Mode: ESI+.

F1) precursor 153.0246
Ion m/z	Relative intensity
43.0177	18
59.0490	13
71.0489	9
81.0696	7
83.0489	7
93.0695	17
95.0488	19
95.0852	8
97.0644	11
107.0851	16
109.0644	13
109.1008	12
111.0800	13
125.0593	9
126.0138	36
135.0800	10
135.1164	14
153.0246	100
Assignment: Precursor loses HCN to 126.0138. RT = 192 s

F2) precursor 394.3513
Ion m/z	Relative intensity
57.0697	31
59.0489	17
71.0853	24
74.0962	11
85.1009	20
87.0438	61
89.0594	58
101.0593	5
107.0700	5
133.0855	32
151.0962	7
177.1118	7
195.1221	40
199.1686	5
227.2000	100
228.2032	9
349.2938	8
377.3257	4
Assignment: Tentative composition C21H48NO5+. RT = 193 s.
Peaks: 377.3257 = C21H45O5+; 349.2938 = C19H41O5+; 199.1686 = C12H23O2+; 195.1221 = C8H19O5+; 151.0962 = C6H15O4+; 107.0700 = C4H11O3+; 101.0593 = C5H9O2+; 87.0438 = C4H7O2+; 85.1009 = C6H13+; 71.0853 = C5H11+; 59.0489 = C3H7O+; 57.0697 = C4H9+

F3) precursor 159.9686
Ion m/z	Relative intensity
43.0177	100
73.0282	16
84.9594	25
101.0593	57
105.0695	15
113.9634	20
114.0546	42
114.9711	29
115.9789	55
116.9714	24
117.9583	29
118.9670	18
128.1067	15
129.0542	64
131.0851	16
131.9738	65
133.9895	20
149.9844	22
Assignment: Probably not a sample metabolite as such: iron adduct ion, FeC3H6NO3+. RT = 194 s

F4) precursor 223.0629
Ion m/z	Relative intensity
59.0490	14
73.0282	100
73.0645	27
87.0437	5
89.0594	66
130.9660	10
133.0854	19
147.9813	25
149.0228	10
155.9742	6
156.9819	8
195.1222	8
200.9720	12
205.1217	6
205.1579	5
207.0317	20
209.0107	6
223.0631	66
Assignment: By mass alone: 133.0854 C6H13O3+, 89.0594 C4H9O2+, 87.0437 C4H7O2+, 73.0645 C4H9O+, 73.0282 C3H5O2+, 59.0490 C3H7O+. Often a marker: 133.0854 (polyethylene glycol unit), 89.0594 (polyethylene glycol unit); isomers are possible. RT = 196 s

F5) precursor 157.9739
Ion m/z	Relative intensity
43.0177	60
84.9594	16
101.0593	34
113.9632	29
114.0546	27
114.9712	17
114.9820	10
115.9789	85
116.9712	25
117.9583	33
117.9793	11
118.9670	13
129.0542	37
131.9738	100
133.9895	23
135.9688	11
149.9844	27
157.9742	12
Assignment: Likely inorganic or metal-containing ion. This scan alone may not settle the call. RT = 196 s

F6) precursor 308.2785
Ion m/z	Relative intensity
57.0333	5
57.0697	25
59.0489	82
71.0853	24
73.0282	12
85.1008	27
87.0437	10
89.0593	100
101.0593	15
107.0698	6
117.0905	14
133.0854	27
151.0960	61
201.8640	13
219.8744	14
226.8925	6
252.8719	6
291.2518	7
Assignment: [M+NH4]+ of C16H34O4; a weak lead is 2-[2-(2-decoxyethoxy)ethoxy]ethanol, CCCCCCCCCCOCCOCCOCCO or something close to it. RT = 196 s.
Ranked candidates for C16H34O4 [M+NH4]+: 2-[2-(2-decoxyethoxy)ethoxy]ethanol, CCCCCCCCCCOCCOCCOCCO, p=0.14; not listed, p=0.86
Peaks: 291.2518 = C16H35O4+; 151.0960 = C6H15O4+; 117.0905 = C6H13O2+; 107.0698 = C4H11O3+; 101.0593 = C5H9O2+; 87.0437 = C4H7O2+; 85.1008 = C6H13+; 73.0282 = C3H5O2+; 71.0853 = C5H11+; 59.0489 = C3H7O+; 57.0697 = C4H9+; 57.0333 = C3H5O+

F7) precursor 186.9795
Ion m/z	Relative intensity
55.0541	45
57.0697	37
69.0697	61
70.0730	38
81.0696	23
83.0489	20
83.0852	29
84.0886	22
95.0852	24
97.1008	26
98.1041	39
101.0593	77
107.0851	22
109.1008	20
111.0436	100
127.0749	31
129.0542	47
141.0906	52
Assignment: Likely inorganic or metal-containing ion. This scan alone may not settle the call. RT = 198 s

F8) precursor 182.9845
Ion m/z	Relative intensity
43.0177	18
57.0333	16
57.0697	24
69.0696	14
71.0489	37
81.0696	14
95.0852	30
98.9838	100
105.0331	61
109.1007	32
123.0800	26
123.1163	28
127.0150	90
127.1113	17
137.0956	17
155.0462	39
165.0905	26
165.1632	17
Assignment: Likely inorganic or metal-containing ion. This scan alone may not settle the call. RT = 198 s

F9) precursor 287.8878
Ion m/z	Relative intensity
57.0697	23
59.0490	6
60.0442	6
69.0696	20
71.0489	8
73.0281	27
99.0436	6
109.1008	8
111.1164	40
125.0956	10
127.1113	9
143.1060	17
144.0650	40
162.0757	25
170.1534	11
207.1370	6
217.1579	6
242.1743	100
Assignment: Likely inorganic or metal-containing ion. This scan alone may not settle the call. RT = 198 s

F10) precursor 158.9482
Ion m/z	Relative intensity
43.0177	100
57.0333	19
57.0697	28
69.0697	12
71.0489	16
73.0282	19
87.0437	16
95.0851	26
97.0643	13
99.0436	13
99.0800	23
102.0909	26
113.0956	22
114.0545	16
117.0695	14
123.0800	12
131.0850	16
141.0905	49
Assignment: Unknown. RT = 198 s

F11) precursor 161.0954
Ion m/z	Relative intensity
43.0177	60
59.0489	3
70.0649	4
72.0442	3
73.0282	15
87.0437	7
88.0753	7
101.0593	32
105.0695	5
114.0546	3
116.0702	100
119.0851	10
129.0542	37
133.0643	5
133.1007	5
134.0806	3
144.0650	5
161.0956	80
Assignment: Tentative composition C11H13O+. This spectrum alone may not be enough to confirm it. Much of the strong signal is not assigned to this ion. RT = 198 s

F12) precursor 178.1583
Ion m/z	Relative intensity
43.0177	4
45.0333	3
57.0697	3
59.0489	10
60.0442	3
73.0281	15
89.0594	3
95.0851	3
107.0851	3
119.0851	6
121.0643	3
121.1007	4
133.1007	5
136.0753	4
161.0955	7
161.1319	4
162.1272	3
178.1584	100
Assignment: C12H20N+; most likely C12H19N as [M+H]+. No structure assigned. RT = 198 s

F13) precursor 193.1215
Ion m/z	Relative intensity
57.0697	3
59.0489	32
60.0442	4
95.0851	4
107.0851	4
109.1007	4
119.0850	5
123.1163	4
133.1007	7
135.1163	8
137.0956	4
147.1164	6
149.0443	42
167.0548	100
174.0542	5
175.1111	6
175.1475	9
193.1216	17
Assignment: C12H17O2+; most likely C12H16O2 as [M+H]+. No structure assigned. Much of the strong signal is not assigned to this ion. RT = 199 s

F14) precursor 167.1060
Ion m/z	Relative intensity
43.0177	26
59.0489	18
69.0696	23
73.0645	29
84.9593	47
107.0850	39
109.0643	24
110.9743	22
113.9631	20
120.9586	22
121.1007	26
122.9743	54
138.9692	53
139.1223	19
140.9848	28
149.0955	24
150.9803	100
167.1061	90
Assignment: C10H15O2+; most likely C10H14O2 as [M+H]+. No structure assigned. RT = 199 s

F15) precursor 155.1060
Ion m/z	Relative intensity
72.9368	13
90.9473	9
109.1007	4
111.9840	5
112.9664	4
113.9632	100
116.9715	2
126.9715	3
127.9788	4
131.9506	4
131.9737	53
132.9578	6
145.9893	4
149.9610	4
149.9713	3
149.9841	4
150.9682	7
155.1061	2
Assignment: Ion formula C9H15O2+; adduct and structure open. This scan alone may not settle the call. Much of the strong signal is not assigned to this ion. RT = 200 s

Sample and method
Organism: Archangium primigenium
Instrument: Orbitrap Fusion
Method: Orbitrap Fusion
Project: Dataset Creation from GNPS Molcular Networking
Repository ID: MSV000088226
